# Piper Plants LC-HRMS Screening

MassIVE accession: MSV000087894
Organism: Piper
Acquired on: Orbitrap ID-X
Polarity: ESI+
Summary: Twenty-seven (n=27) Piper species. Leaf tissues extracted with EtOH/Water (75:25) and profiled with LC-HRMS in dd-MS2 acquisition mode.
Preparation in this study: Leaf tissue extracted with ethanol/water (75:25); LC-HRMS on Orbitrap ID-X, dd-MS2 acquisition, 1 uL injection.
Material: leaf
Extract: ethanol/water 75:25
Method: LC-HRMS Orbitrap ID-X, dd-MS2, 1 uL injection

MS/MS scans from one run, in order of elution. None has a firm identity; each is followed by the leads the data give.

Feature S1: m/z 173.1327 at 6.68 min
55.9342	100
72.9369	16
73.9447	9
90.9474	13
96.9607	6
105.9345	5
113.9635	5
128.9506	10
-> Reads as inorganic or metal-containing ion. Estimated probability 0.80.

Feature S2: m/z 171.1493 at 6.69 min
53.9389	64
55.0541	53	C4H7+
57.0697	10	C4H9+
70.9416	11
72.0442	100	C3H6NO+ loss of C6H13N
72.0806	17	C4H10N+ loss of C5H9NO
78.9968	31
83.0853	13	C6H11+ loss of C3H8N2O
88.9521	14
89.0707	19	C3H9N2O+ loss of C6H10
96.0808	7	C6H10N+ loss of C3H9NO
97.0075	23
100.1119	51	C6H14N+ loss of C3H5NO
113.1072	48	C6H13N2+ loss of C3H6O
-> C9H19N2O+; most likely C9H18N2O as [M+H]+. No structure assigned. Estimated probability 0.85.

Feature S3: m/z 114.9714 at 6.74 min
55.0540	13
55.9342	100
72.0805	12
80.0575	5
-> Reads as iron adduct ion (FeC2H5NO+). Estimated probability 0.97.

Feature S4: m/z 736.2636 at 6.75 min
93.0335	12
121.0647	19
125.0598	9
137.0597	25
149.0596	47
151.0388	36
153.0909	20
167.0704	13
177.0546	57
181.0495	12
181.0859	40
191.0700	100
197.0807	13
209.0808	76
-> Low-mass fragments fit 167.0704 C9H11O3+, 153.0909 C9H13O2+, 137.0597 C8H9O2+, 125.0598 C7H9O2+, 121.0647 C8H9O+, 93.0335 C6H5O+. Candidate ion formulas, none certain: C31H46NO19+ (score 0.17, explains 95%); C24H51NO22P+ (score 0.08, explains 100%).

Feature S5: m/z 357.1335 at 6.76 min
135.0440	26	C8H7O2+
137.0596	100	C8H9O2+
161.0597	22	C10H9O2+
165.0545	38	C9H9O3+
177.0548	12	C10H9O3+
219.0809	20	C16H11O+
247.0757	20	C17H11O2+
249.0914	10	C17H13O2+
261.0917	26
274.0620	11	C18H10O3+•
275.0714	13
279.1025	10
289.0862	10	C19H13O3+ loss of CH8O3
307.0969	10	C19H15O4+ loss of CH6O2
-> C20H21O6+; most likely C20H20O6 as [M+H]+. No structure assigned. Estimated probability 0.82.
Possible structures for C20H20O6 [M+H]+ (probability): Balanophonin, COc1cc(C2Oc3c(OC)cc(C=CC=O)cc3C2CO)ccc1O (0.19); Acutissimalignan b, COc1cc(C=C2C(=O)OCC2Cc2ccc(O)c(OC)c2)ccc1O (0.17); something else (0.64)

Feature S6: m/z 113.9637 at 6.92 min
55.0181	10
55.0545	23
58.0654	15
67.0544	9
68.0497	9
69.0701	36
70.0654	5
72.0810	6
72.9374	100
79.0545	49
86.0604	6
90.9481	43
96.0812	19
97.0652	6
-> Reads as iron adduct ion (FeC2H4NO+). A better scan would help confirm this. Estimated probability 0.95.

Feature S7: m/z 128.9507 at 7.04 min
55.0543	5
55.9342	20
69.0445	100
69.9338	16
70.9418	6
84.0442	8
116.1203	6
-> Tentative composition C2H3Cl2O2+. This spectrum alone may not be enough to confirm it. Some main peaks are unassigned, so the spectrum may be mixed.

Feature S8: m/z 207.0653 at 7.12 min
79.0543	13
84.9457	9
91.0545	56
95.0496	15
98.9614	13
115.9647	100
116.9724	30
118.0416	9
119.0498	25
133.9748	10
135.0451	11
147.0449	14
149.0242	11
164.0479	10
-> Composition C11H11O4+; not identified further.

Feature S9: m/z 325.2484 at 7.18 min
103.0539	18	C8H7+
105.0696	12	C8H9+
107.0489	5	C7H7O+
121.0645	10	C8H9O+
131.0489	56	C9H7O+
133.0646	73	C9H9O+
135.0438	100	C8H7O2+
135.0802	12	C9H11O+
137.0595	68	C8H9O2+
145.0647	13	C10H9O+
149.0596	14	C9H9O2+
151.0753	13	C9H11O2+
161.0596	29	C10H9O2+
163.0753	44	C10H11O2+
-> Tentative composition C18H33N2O3+. Estimated probability 0.66.
Possible structures for C18H29NO3 [M+NH4]+ (probability): Dihydrocapsaicin, COc1cc(CNC(=O)CCCCCCC(C)C)ccc1O (0.10); something else (0.90)

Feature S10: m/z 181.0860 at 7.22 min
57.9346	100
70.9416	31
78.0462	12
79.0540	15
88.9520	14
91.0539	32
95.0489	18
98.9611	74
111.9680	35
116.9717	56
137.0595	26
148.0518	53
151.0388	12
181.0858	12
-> Composition C10H13O3+; not identified further. Some main peaks are unassigned, so the spectrum may be mixed.

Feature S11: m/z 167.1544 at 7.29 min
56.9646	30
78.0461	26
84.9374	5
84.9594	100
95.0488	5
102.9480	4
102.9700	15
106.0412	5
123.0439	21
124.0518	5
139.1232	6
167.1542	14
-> Tentative composition C10H19N2+. This spectrum alone may not be enough to confirm it. Some main peaks are unassigned, so the spectrum may be mixed.

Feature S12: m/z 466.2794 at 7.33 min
151.0752	100	C9H11O2+
163.0753	4	C10H11O2+
165.0909	6	C10H13O2+
166.0623	5
177.0908	10	C11H13O2+
181.0858	71	C10H13O3+
191.1064	6	C12H15O2+
203.1064	4	C13H15O2+
207.1012	6	C12H15O3+
217.1223	10	C14H17O2+
247.1331	4	C15H19O3+
354.1816	5
370.1768	12	C22H26O5+•
-> Tentatively COCC(Cc1ccc(OC)c(OC)c1)C(COC)Cc1cc(OC)c(OC)c(OC)c1 (C25H36O7, [M+NH4]+). Class: Dibenzylbutane lignans. Estimated probability 0.67.
Possible structures for C25H36O7 [M+NH4]+ (probability): COCC(Cc1ccc(OC)c(OC)c1)C(COC)Cc1cc(OC)c(OC)c(OC)c1 (0.67); something else (0.33)

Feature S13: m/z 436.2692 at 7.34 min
151.0754	100	C9H11O2+
152.0786	59
165.0918	6
166.0623	7
167.0671	5
177.0906	6	C11H13O2+
178.0937	6
181.0860	63	C10H13O3+
182.0895	42
191.1069	5	C12H15O2+
203.1057	8	C13H15O2+
207.1030	4
217.1211	6	C14H17O2+
371.1839	9
-> Tentatively COCC(Cc1ccc(OC)c(OC)c1)C(COC)Cc1ccc(OC)c(OC)c1 or a related isomer (C24H34O6, [M+NH4]+). Estimated probability 0.65.
Possible structures for C24H34O6 [M+NH4]+ (probability): COCC(Cc1ccc(OC)c(OC)c1)C(COC)Cc1ccc(OC)c(OC)c1 (0.25); something else (0.75)

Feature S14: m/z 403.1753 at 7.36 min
81.0333	20	C5H5O+
136.0519	5
151.0753	100	C9H11O2+
163.0757	6	C10H11O2+
165.0548	41	C9H9O3+
165.0914	9	C10H13O2+
166.0624	5
167.0704	7	C9H11O3+
177.0911	5	C11H13O2+
181.0860	44	C10H13O3+
189.0902	5	C12H13O2+
203.1073	10	C13H15O2+
217.0867	11
323.4019	5
-> Tentatively Magnone a, COc1ccc(C(=O)C2COC(c3ccc(OC)c(OC)c3)C2CO)cc1OC or a related isomer (C22H26O7, [M+H]+). Estimated probability 0.51.
Possible structures for C22H26O7 [M+H]+ (probability): Magnone a, COc1ccc(C(=O)C2COC(c3ccc(OC)c(OC)c3)C2CO)cc1OC (0.33); something else (0.67)

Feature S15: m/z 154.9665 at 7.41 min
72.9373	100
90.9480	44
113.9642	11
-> Reads as inorganic or metal-containing ion. Estimated probability 0.80.

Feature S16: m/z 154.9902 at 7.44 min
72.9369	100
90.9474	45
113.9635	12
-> Reads as inorganic or metal-containing ion. Estimated probability 0.80.

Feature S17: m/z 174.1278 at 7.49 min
55.9342	100
56.9347	50
71.9290	10
72.9368	21
90.9475	17
91.0539	16	C7H7+ loss of C5H9N
106.0649	25	C7H8N+ loss of C5H8
117.0571	12	C8H7N+•
118.0649	45	C8H8N+ loss of C4H8
132.0806	75	C9H10N+ loss of C3H6
144.0809	21	C10H10N+ loss of C2H6
145.0886	19	C10H11N+•
159.1041	16	C11H13N+•
174.1278	30	C12H16N+ precursor
-> C12H16N+; most likely C12H15N as [M+H]+. No structure assigned. Estimated probability 0.80.
Possible structures for C12H15N [M+H]+ (probability): 2,2,4-Trimethyl-1,2-dihydroquinoline, CC1=CC(C)(C)Nc2ccccc21 (0.46); 2,2,3-trimethyl-1H-quinoline, CC1=Cc2ccccc2NC1(C)C (0.06); something else (0.48)

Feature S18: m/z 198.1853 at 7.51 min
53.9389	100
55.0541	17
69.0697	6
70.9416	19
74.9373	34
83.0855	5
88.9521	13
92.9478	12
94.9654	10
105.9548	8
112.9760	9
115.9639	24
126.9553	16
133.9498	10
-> Tentative composition C12H24NO+. This spectrum alone may not be enough to confirm it. Some main peaks are unassigned, so the spectrum may be mixed.

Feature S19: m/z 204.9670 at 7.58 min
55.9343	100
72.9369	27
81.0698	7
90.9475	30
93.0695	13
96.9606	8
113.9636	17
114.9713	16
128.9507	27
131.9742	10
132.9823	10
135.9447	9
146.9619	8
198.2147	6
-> Reads as inorganic or metal-containing ion. Estimated probability 0.80.

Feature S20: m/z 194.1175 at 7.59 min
58.0649	49	C3H8N+
59.0727	5
82.9330	7
107.0488	35	C7H7O+ loss of C4H9NO
118.9542	8
120.0805	26	C8H10N+ loss of C3H6O2
135.0439	100	C8H7O2+ loss of C3H9N
-> Tentatively (4-carboxyphenyl)methyl-trimethylazanium, C[N+](C)(C)Cc1ccc(C(=O)O)cc1 or a related isomer (C11H16NO2, [M]+). Estimated probability 0.52.
Possible structures for C11H16NO2 [M]+ (probability): (4-carboxyphenyl)methyl-trimethylazanium, C[N+](C)(C)Cc1ccc(C(=O)O)cc1 (0.47); (3-carboxyphenyl)methyl-trimethylazanium, C[N+](C)(C)Cc1cccc(C(=O)O)c1 (0.06); something else (0.47)

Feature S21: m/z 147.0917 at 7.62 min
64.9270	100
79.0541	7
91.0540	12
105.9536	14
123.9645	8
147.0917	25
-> Tentative composition C9H11N2+. This spectrum alone may not be enough to confirm it. Some main peaks are unassigned, so the spectrum may be mixed.

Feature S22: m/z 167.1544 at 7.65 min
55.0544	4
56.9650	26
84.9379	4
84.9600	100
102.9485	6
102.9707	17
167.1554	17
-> Tentative composition C10H19N2+. This spectrum alone may not be enough to confirm it. Some main peaks are unassigned, so the spectrum may be mixed.

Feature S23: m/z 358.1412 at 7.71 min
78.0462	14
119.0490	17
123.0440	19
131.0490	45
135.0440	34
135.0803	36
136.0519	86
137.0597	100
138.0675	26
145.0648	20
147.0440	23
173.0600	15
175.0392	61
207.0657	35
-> Candidate ion formulas, none certain: C16H25NO6P+ (score 0.72, explains 100%). Under C16H25NO6P+: fragment formulas: 175.0392 C10H7O3+, 173.0600 C11H9O2+, 147.0440 C9H7O2+, 145.0648 C10H9O+, 137.0597 C8H9O2+, 135.0803 C9H11O+, 135.0440 C8H7O2+, 131.0490 C9H7O+, 123.0440 C7H7O2+, 119.0490 C8H7O+.

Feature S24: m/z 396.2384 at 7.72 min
69.0695	10	C5H9+
81.0697	23	C6H9+
93.0699	12	C7H9+
95.0854	18	C7H11+
105.0698	11	C8H9+
107.0854	13	C8H11+
109.1013	38	C8H13+
119.0852	15	C9H11+
121.1012	16	C9H13+
133.1013	27	C10H13+
147.1167	77	C11H15+
161.1323	17	C12H17+
188.0550	13	C7H10NO5+
203.1795	100	C15H23+
-> Tentative composition C21H34NO6+. Estimated probability 0.81.

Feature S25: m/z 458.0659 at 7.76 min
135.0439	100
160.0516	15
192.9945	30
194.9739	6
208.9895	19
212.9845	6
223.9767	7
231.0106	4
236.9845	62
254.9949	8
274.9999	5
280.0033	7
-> Candidate ion formulas, none certain: C20H16N3O8S+ (score 0.24, explains 100%).

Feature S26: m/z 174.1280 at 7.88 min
55.9342	100
56.9347	50
72.9369	21
90.9476	13
91.0540	16	C7H7+ loss of C5H9N
106.0651	19	C7H8N+ loss of C5H8
118.0650	56	C8H8N+ loss of C4H8
131.0732	12	C9H9N+•
132.0805	82	C9H10N+ loss of C3H6
144.0809	22	C10H10N+ loss of C2H6
145.0890	16	C10H11N+•
158.0961	17	C11H12N+ loss of CH4
159.1037	18	C11H13N+•
174.1276	31	C12H16N+ precursor
-> C12H16N+; most likely C12H15N as [M+H]+. No structure assigned. Estimated probability 0.79.
Possible structures for C12H15N [M+H]+ (probability): 2,2,4-Trimethyl-1,2-dihydroquinoline, CC1=CC(C)(C)Nc2ccccc21 (0.45); 2,2,3-trimethyl-1H-quinoline, CC1=Cc2ccccc2NC1(C)C (0.06); something else (0.49)

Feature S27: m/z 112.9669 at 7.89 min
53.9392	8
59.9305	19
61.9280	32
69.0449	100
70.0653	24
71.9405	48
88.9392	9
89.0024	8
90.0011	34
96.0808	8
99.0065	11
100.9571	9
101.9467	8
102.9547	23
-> Reads as inorganic or metal-containing ion. Estimated probability 0.80.

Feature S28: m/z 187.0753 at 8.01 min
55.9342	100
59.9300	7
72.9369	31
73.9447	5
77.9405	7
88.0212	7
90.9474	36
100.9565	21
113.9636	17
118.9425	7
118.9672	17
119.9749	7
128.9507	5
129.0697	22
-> Reads as inorganic or metal-containing ion. Estimated probability 0.80.

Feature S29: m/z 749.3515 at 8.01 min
133.0647	26	C9H9O+
135.0440	100	C8H7O2+
145.0648	6	C10H9O+
147.0809	8	C10H11O+
151.0752	85	C9H11O2+
163.0753	14	C10H11O2+
165.0910	17	C10H13O2+
177.0913	50	C11H13O2+
201.0909	11	C13H13O2+
203.1072	9	C13H15O2+
217.1226	7	C14H17O2+
309.1478	7	C20H21O3+
324.1357	16	C20H20O4+•
339.1594	11	C21H23O4+
-> Tentative composition C42H53O12+. Estimated probability 0.59.
Possible structures for C21H26O6 [2M+H]+ (probability): COc1ccc(CC(CO)C(CO)Cc2ccc3c(c2)OCO3)cc1OC (0.30); something else (0.70)
